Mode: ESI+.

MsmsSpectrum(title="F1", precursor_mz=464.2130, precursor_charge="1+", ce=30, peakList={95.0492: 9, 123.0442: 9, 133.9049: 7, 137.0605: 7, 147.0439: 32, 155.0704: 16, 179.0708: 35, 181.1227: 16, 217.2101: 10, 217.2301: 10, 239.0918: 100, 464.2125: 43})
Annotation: Tentative composition C20H34NO11+. RT = 28 s.
Peak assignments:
m/z 95.0492 C6H7O+
m/z 123.0442 C7H7O2+
m/z 137.0605 C8H9O2+
m/z 147.0439 C9H7O2+
m/z 155.0704 C8H11O3+
m/z 179.0708 C10H11O3+
m/z 181.1227 C11H17O2+
m/z 239.0918 C12H15O5+
m/z 464.2125 precursor

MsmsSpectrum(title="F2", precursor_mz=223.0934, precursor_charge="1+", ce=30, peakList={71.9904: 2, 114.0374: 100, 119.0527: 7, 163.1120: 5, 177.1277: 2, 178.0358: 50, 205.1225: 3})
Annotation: Likely formula C8H18N2OS2 ([M+H]+, ion C8H19N2OS2+). RT = 28 s.
Structure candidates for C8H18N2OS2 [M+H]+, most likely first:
CN(C)C(=S)NCCCC[S+](C)[O-] (in silico): 0.20
not listed: 0.80
Peak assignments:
m/z 114.0374 C5H8NS+ (loss of C3H11NOS)
m/z 119.0527 C5H11OS+ (loss of C3H8N2S)
m/z 178.0358 C6H12NOS2+ (loss of C2H7N)

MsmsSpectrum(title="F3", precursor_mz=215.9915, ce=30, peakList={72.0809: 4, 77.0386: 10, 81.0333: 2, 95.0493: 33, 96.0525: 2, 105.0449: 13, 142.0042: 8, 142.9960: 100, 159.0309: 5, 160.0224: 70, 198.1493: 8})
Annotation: Composition C6H11KNOS2+; not identified further. This ion alone may not settle the call. Much of the strong signal is not assigned to this ion. RT = 28 s

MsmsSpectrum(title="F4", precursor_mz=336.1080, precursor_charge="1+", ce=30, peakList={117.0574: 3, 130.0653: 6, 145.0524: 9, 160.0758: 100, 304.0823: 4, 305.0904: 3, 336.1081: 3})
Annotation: Tentatively COn1cc(CC2(O)C(=O)OC3C(O)COC32O)c2ccccc21 or a related isomer (C16H17NO7, [M+H]+). RT = 28 s.
Structure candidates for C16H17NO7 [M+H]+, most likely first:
COn1cc(CC2(O)C(=O)OC3C(O)COC32O)c2ccccc21: 0.55
not listed: 0.45
Peak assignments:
m/z 130.0653 C9H8N+
m/z 160.0758 C10H10NO+ (loss of C6H8O6)
m/z 304.0823 C15H14NO6+ (loss of CH4O)
m/z 336.1081 precursor

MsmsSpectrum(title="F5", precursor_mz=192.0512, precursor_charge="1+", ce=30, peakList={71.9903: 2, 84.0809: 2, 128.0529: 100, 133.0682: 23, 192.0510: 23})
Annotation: [M+H]+ of C7H13NOS2, probably 1-isothiocyanato-5-(methylsulfinyl)pentane, C[S+]([O-])CCCCCN=C=S. RT = 28 s.
Structure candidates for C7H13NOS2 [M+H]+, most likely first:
1-isothiocyanato-5-(methylsulfinyl)pentane, C[S+]([O-])CCCCCN=C=S: 0.74
1-isothiocyanato-4-methylsulfinylpentane, CC(CCCN=C=S)S(C)=O: 0.04
not listed: 0.22
Peak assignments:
m/z 128.0529 C6H10NS+ (piece *CCCCCN=C=S)
m/z 133.0682 C6H13OS+ (piece *CCCCC[S+](C)[O-])
m/z 192.0510 precursor

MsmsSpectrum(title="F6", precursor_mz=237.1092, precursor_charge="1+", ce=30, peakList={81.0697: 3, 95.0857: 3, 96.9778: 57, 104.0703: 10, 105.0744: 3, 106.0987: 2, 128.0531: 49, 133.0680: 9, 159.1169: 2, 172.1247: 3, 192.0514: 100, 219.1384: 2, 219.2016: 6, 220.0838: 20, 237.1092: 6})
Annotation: [M+NH4]+ of C9H17NOS2; best candidate, uncertain: 7-Methylsulfinylheptyl isothiocyanate, C[S+]([O-])CCCCCCCN=C=S. This ion alone may not settle the call. RT = 30 s.
Peak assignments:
m/z 96.9778 CH5OS2+ (loss of C8H16N2)
m/z 128.0531 C6H10NS+ (loss of C3H11NOS)
m/z 133.0680 C6H13OS+ (loss of C3H8N2S)
m/z 192.0514 C7H14NOS2+ (loss of C2H7N)
m/z 237.1092 precursor

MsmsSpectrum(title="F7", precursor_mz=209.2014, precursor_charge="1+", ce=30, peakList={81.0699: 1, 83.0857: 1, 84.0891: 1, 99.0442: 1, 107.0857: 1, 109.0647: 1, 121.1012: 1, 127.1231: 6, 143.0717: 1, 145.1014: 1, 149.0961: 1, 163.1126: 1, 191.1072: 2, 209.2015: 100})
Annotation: Likely formula C13H24N2 ([M+H]+, ion C13H25N2+). RT = 30 s.
Peak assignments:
m/z 81.0699 C6H9+ (loss of C7H16N2)
m/z 83.0857 C6H11+ (loss of C7H14N2)
m/z 107.0857 C8H11+ (loss of C5H14N2)
m/z 127.1231 C7H15N2+ (loss of C6H10)
m/z 209.2015 precursor

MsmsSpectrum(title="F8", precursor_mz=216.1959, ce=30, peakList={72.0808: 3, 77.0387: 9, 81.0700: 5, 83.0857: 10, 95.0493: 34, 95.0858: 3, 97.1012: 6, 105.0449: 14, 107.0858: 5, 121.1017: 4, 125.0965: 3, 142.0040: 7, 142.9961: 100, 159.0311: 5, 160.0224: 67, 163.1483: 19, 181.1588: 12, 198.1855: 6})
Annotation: Tentative composition C12H26NO2+. Much of the strong signal is not assigned to this ion. The spectrum may be mixed. RT = 30 s

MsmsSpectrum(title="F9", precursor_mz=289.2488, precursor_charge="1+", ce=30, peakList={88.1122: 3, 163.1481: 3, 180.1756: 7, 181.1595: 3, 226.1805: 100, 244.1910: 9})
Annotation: Tentative composition C15H33N2O3+. RT = 31 s.
Peak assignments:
m/z 180.1756 C12H22N+ (loss of C3H11NO3)
m/z 226.1805 C13H24NO2+ (loss of C2H9NO)
m/z 244.1910 C13H26NO3+ (loss of C2H7N)

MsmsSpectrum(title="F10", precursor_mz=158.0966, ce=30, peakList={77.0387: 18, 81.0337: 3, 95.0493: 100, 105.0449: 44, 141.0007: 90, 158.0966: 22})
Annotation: Low-mass fragments fit 77.0387 C6H5+. The spectrum may be mixed. RT = 33 s

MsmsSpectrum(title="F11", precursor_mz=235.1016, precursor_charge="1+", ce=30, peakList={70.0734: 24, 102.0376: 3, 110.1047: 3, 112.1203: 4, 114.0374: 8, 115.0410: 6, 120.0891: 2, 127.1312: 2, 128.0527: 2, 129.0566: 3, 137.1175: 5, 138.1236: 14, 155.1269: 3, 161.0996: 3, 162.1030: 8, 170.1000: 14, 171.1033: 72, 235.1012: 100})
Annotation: Composition C10H20NOS2+; not identified further. The selected precursor is its M+1 isotope peak. RT = 34 s

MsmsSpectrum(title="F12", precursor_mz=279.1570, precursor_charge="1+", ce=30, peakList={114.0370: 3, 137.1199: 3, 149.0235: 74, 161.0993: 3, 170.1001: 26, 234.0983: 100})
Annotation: Composition C14H24NaO4+; not identified further. This ion alone may not settle the call. Much of the strong signal is not assigned to this ion. RT = 35 s

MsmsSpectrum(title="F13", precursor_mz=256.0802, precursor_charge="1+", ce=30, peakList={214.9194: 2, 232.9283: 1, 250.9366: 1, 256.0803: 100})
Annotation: Composition C10H19NNaOS2+; not identified further. This ion alone may not settle the call. RT = 35 s

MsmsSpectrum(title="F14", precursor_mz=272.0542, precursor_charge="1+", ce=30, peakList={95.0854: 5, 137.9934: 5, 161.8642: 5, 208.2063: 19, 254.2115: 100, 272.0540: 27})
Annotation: Composition C10H19KNOS2+; not identified further. This ion alone may not settle the call. Much of the strong signal is not assigned to this ion. RT = 35 s

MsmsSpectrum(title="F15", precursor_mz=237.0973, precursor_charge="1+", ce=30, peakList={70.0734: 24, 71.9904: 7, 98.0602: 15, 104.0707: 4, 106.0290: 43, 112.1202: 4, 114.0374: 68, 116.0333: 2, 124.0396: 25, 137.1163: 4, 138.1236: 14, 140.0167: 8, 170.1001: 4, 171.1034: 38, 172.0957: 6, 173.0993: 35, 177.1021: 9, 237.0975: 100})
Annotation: Low-mass fragments fit 124.0396 C6H6NO2+, 104.0707 C4H10NO2+, 98.0602 C5H8NO+. RT = 36 s

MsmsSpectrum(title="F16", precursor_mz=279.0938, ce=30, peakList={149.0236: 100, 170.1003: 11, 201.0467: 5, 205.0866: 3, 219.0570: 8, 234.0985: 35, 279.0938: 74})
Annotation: Composition C18H16OP+; not identified further. Much of the strong signal is not assigned to this ion. The spectrum may be mixed. RT = 36 s

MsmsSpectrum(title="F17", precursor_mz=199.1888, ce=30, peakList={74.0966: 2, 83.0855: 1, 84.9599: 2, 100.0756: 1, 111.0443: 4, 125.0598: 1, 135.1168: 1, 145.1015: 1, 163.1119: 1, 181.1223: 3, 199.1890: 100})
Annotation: Tentative composition C12H24NO+. The selected precursor is its M+1 isotope peak. RT = 37 s

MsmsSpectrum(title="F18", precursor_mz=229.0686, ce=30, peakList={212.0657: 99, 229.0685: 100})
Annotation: Likely formula C14H12OS ([M+H]+, ion C14H13OS+). RT = 38 s.
Structure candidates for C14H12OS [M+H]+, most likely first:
2,8-dimethyldibenzothiophene 5-oxide, Cc1ccc2c(c1)-c1cc(C)ccc1S2=O: 0.17
2-methyl-9H-thioxanthene 10-oxide, Cc1ccc2c(c1)Cc1ccccc1S2=O: 0.05
2-methylsulfinyl-9H-fluorene, CS(=O)c1ccc2c(c1)Cc1ccccc1-2: 0.03
3,7-dimethyldibenzothiophene 5-oxide, Cc1ccc2c(c1)S(=O)c1cc(C)ccc1-2: 0.03
not listed: 0.72
Peak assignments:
m/z 212.0657 C14H12S+•
m/z 229.0685 precursor

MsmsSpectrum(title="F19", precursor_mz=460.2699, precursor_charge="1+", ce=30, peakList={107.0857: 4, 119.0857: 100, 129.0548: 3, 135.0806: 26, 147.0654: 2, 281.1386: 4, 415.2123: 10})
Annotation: Tentative composition C26H38NO6+. This scan alone may not settle the call. RT = 41 s.
Peak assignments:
m/z 107.0857 C8H11+
m/z 119.0857 C9H11+
m/z 135.0806 C9H11O+
m/z 281.1386 C15H21O5+ (loss of C11H17NO)
m/z 415.2123 C24H31O6+ (loss of C2H7N)

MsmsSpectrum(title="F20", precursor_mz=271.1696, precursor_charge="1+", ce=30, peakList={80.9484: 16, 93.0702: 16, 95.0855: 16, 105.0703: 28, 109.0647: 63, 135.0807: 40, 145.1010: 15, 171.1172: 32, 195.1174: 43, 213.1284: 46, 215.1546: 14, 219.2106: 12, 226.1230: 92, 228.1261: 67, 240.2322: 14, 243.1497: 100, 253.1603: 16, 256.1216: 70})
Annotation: Tentative composition C18H23O2+. RT = 42 s

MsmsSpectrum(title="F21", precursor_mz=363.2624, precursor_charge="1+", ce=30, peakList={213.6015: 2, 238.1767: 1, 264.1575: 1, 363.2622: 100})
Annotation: Tentative composition C19H36N2NaO3+. This scan alone may not settle the call. RT = 44 s

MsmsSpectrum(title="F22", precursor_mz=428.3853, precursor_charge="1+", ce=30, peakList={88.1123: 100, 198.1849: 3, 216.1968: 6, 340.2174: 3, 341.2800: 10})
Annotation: Candidate ion formulas, none certain: C24H50N3O3+ 0.90. Top candidate: [M+H]+ of C24H49N3O3. If C24H50N3O3+: main product ions: 341.2800 C19H37N2O3+, 216.1968 C12H26NO2+, 88.1123 C5H14N+. RT = 44 s

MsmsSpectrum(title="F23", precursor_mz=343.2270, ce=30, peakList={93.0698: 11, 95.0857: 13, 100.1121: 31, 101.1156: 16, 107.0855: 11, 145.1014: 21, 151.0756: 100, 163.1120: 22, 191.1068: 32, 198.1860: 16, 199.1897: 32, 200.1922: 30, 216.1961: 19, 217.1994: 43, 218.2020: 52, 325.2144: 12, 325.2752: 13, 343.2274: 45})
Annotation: Tentative composition C22H31O3+. The spectrum may be mixed. RT = 44 s

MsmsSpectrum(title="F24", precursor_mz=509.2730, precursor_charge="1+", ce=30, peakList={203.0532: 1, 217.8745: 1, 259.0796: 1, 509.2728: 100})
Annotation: Tentative composition C25H42NaO9+. This scan alone may not settle the call. RT = 45 s.
Peak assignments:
m/z 203.0532 C6H12NaO6+
m/z 259.0796 C9H16NaO7+
m/z 509.2728 precursor

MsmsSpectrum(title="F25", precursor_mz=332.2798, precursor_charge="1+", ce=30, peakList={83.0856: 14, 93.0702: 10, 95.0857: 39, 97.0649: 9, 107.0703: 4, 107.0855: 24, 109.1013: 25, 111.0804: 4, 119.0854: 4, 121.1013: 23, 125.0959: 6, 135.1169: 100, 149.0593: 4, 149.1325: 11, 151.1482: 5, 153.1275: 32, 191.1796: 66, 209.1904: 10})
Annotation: Likely formula C18H34O4 ([M+NH4]+, ion C18H38NO4+). RT = 46 s.
Structure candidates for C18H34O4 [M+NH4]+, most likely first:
CC(C)CC(C)(C#CC(C)(CC(C)C)OCCO)OCCO: 0.29
not listed: 0.71
Peak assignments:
m/z 83.0856 C6H11+
m/z 93.0702 C7H9+
m/z 95.0857 C7H11+
m/z 97.0649 C6H9O+
m/z 107.0855 C8H11+
m/z 109.1013 C8H13+
m/z 125.0959 C8H13O+
m/z 149.1325 C11H17+ (loss of C7H21NO4)
m/z 151.1482 C11H19+ (loss of C7H19NO4)
m/z 153.1275 C10H17O+ (loss of C8H21NO3)

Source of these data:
Source: Arabidopsis thaliana
MS platform: Thermo Q Exactive HF hybrid Orbitrap
Sample: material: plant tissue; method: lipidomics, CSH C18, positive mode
Project: Arabidopsis Nit1 knockout metabolomics
